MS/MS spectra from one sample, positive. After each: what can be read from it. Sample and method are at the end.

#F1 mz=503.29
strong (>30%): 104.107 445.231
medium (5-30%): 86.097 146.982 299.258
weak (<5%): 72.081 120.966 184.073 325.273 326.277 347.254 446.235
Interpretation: By mass alone: 104.107 C5H14NO+, 86.097 C5H12N+. Commonly read as 104.107 (choline), though other structures fit. Eluted at 15.2 min.

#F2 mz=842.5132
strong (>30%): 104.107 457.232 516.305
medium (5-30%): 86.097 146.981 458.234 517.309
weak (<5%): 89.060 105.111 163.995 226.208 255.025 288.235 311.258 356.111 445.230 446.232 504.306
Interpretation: By mass alone: 104.107 C5H14NO+, 86.097 C5H12N+. Commonly read as 104.107 (choline), though other structures fit. Eluted at 15.1 min.

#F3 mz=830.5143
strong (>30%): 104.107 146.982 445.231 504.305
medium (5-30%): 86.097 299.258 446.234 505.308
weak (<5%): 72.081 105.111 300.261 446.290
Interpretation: By mass alone: 104.107 C5H14NO+, 86.097 C5H12N+. Commonly read as 104.107 (choline), though other structures fit. Eluted at 15.1 min.

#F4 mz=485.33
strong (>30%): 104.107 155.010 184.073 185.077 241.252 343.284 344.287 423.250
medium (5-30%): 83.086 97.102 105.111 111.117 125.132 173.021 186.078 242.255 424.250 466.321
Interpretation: By mass alone: 125.132 C9H17+, 111.117 C8H15+, 104.107 C5H14NO+, 97.102 C7H13+, 83.086 C6H11+. Commonly read as 104.107 (choline), though other structures fit. Eluted at 15.3 min.

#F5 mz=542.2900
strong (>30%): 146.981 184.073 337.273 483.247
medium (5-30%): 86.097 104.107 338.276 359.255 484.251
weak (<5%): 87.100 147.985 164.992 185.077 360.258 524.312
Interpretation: By mass alone: 104.107 C5H14NO+, 86.097 C5H12N+. Commonly read as 104.107 (choline), though other structures fit. Eluted at 15.5 min.

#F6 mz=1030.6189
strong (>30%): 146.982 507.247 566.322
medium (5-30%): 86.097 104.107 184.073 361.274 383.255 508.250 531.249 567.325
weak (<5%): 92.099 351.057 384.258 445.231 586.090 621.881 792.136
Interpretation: By mass alone: 104.107 C5H14NO+, 86.097 C5H12N+. Commonly read as 104.107 (choline), though other structures fit. Eluted at 15.4 min.

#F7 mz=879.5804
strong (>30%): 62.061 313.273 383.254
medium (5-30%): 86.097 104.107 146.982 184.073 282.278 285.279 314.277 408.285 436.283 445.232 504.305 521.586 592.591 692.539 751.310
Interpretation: By mass alone: 104.107 C5H14NO+, 86.097 C5H12N+, 62.061 C2H8NO+. Eluted at 15.2 min.

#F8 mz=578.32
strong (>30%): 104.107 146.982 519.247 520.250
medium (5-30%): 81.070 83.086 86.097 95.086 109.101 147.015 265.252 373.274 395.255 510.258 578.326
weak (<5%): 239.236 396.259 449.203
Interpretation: By mass alone: 109.101 C8H13+, 104.107 C5H14NO+, 95.086 C7H11+, 86.097 C5H12N+, 83.086 C6H11+, 81.070 C6H9+. Commonly read as 104.107 (choline), though other structures fit. Eluted at 15.1 min.

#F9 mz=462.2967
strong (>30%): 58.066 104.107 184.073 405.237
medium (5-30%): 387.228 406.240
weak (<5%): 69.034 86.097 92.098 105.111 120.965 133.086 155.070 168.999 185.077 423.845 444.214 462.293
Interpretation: By mass alone: 104.107 C5H14NO+, 58.066 C3H8N+. Commonly read as 104.107 (choline), though other structures fit. Eluted at 15.6 min.

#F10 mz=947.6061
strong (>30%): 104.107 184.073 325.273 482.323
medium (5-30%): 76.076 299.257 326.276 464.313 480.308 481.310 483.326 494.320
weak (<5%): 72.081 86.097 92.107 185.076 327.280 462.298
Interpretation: By mass alone: 104.107 C5H14NO+, 76.076 C3H10NO+. Commonly read as 104.107 (choline), though other structures fit. Eluted at 15.5 min.

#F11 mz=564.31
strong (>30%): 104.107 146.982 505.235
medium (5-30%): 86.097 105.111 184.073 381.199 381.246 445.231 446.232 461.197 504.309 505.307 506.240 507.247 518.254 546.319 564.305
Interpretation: By mass alone: 104.107 C5H14NO+, 86.097 C5H12N+. Commonly read as 104.107 (choline), though other structures fit. Eluted at 15.3 min.

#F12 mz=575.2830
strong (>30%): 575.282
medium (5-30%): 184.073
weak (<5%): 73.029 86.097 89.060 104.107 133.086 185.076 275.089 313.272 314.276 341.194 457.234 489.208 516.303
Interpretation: By mass alone: 104.107 C5H14NO+, 89.060 C4H9O2+, 86.097 C5H12N+, 73.029 C3H5O2+. Commonly read as 104.107 (choline), though other structures fit. Eluted at 15.0 min.

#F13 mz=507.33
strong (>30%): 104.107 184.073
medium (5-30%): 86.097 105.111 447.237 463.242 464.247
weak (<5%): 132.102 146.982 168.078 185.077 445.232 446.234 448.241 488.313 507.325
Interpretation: By mass alone: 104.107 C5H14NO+, 86.097 C5H12N+. Commonly read as 104.107 (choline), though other structures fit. Eluted at 15.4 min.

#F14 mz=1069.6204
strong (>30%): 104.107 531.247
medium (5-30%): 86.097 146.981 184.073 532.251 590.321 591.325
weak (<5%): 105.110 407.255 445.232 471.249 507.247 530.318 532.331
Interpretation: By mass alone: 104.107 C5H14NO+, 86.097 C5H12N+. Commonly read as 104.107 (choline), though other structures fit. Eluted at 15.5 min.

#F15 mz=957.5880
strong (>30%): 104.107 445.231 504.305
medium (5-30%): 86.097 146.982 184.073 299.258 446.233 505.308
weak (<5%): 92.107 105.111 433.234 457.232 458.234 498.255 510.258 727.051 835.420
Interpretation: By mass alone: 104.107 C5H14NO+, 86.097 C5H12N+. Commonly read as 104.107 (choline), though other structures fit. Eluted at 15.2 min.

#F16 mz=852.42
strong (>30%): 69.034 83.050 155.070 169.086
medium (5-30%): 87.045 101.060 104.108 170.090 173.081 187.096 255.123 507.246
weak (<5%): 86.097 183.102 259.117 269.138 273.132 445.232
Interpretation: By mass alone: 104.108 C5H14NO+, 101.060 C5H9O2+, 87.045 C4H7O2+, 83.050 C5H7O+, 69.034 C4H5O+. Eluted at 15.4 min.

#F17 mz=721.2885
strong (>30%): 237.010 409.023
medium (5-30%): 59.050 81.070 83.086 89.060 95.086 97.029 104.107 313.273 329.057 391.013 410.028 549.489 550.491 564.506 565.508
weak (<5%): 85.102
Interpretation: By mass alone: 104.107 C5H14NO+, 97.029 C5H5O2+, 95.086 C7H11+, 89.060 C4H9O2+, 83.086 C6H11+, 81.070 C6H9+, 59.050 C3H7O+. Eluted at 15.2 min.

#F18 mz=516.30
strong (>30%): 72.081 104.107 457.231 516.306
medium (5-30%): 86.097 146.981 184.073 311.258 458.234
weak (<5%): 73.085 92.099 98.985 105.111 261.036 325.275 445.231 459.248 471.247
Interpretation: By mass alone: 104.107 C5H14NO+, 86.097 C5H12N+, 72.081 C4H10N+. Commonly read as 104.107 (choline), though other structures fit. Eluted at 15.7 min.

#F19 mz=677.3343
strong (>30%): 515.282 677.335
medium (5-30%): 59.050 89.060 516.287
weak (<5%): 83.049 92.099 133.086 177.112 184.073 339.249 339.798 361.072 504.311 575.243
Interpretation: By mass alone: 89.060 C4H9O2+, 59.050 C3H7O+. Eluted at 15.0 min.

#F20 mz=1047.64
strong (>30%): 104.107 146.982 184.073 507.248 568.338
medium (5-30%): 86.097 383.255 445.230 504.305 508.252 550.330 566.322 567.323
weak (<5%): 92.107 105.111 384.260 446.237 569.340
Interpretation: By mass alone: 104.107 C5H14NO+, 86.097 C5H12N+. Commonly read as 104.107 (choline), though other structures fit. Eluted at 15.4 min.

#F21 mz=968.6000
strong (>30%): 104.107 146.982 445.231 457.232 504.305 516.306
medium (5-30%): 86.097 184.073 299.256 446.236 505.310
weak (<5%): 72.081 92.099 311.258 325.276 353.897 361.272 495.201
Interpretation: By mass alone: 104.107 C5H14NO+, 86.097 C5H12N+. Commonly read as 104.107 (choline), though other structures fit. Eluted at 15.0 min.

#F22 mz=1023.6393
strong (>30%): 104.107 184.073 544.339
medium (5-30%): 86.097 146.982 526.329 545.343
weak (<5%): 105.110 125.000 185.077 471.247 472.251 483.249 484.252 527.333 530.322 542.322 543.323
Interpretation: By mass alone: 104.107 C5H14NO+, 86.097 C5H12N+. Commonly read as 104.107 (choline), though other structures fit. Eluted at 15.6 min.

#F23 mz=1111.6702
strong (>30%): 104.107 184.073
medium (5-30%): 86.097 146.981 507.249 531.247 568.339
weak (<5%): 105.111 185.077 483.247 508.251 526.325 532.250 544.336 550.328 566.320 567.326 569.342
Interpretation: By mass alone: 104.107 C5H14NO+, 86.097 C5H12N+. Commonly read as 104.107 (choline), though other structures fit. Eluted at 15.4 min.

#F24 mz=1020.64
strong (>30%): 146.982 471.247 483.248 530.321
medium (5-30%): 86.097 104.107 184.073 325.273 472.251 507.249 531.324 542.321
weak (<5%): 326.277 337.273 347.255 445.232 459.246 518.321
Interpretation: By mass alone: 104.107 C5H14NO+, 86.097 C5H12N+. Commonly read as 104.107 (choline), though other structures fit. Eluted at 15.6 min.

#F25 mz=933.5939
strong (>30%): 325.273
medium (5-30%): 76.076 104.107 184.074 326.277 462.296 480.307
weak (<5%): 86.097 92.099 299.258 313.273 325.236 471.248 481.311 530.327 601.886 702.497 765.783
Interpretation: By mass alone: 104.107 C5H14NO+, 76.076 C3H10NO+. Eluted at 15.6 min.

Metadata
Species: Theonella swinhoei
MS platform: Q Exactive
Preparation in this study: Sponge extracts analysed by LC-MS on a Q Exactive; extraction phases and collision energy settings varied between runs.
Run details: material: sponge tissue
Dataset: Theonella swinhoei (white chemotype)
